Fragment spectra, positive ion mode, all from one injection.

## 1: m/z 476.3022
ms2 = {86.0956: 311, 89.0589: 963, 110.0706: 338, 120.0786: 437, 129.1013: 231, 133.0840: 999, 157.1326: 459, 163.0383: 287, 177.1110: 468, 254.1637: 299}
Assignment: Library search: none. No formula scored well. Fragments with one fitting formula: 110.0706 C5H8N3+, 89.0589 C4H9O2+, 86.0956 C5H12N+. Often a marker: 110.0706 (histidine immonium), 89.0589 (polyethylene glycol unit), 86.0956 (leucine or isoleucine immonium); isomers are possible. Retention time: 3.3 min.

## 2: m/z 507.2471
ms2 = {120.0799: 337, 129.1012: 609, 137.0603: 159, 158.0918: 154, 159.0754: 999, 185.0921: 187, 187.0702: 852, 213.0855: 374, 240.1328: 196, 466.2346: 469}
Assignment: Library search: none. No formula scored well. Fragments with one fitting formula: 158.0918 C6H12N3O2+, 120.0799 C8H10N+. Often a marker: 120.0799 (phenylalanine immonium); isomers are possible. Retention time: 3.3 min.

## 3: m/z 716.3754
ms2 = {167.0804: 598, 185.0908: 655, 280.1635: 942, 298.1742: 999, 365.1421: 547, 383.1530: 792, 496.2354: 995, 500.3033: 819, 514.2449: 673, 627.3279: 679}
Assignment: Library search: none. No formula scored well. Retention time: 3.3 min.

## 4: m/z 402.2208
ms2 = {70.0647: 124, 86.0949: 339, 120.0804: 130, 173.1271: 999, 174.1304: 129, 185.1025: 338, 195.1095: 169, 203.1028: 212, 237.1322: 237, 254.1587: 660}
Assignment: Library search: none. No formula scored well. Fragments with one fitting formula: 120.0804 C8H10N+, 70.0647 C4H8N+. Retention time: 3.3 min.

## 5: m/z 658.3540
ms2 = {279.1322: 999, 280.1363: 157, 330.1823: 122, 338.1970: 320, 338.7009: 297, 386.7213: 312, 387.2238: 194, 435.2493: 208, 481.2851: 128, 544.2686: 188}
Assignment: Tentative composition C32H48N7O8+. Retention time: 3.3 min.
Annotated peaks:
  387.2238: C17H31N4O6+
  330.1823: C18H24N3O3+

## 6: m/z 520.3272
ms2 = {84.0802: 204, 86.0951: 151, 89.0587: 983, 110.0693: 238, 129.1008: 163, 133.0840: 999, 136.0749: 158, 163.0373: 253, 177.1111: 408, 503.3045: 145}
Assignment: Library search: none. No formula scored well. Fragments with one fitting formula: 84.0802 C5H10N+. Often a marker: 84.0802 (lysine or pipecolate immonium); isomers are possible. Retention time: 3.4 min.

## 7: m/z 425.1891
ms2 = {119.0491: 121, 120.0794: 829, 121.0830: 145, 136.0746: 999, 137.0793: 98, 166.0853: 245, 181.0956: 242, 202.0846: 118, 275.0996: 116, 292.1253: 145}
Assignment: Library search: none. No formula scored well. Retention time: 3.4 min.

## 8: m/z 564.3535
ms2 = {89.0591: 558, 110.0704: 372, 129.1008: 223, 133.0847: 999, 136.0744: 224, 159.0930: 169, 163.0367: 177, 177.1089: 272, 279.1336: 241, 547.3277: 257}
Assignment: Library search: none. No formula scored well. Neutral losses: NH3 to 547.3277. Fragments with one fitting formula: 110.0704 C5H8N3+, 89.0591 C4H9O2+. Often a marker: 110.0704 (histidine immonium), 89.0591 (polyethylene glycol unit); isomers are possible. Retention time: 3.5 min.

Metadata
Source: Homo sapiens
Mass spectrometer: maXis
Study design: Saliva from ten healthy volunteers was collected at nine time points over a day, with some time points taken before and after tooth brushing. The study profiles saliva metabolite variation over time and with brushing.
Material: saliva
Time: time point 4
Extract: methanol
Project: SEED - Saliva Metabolomics
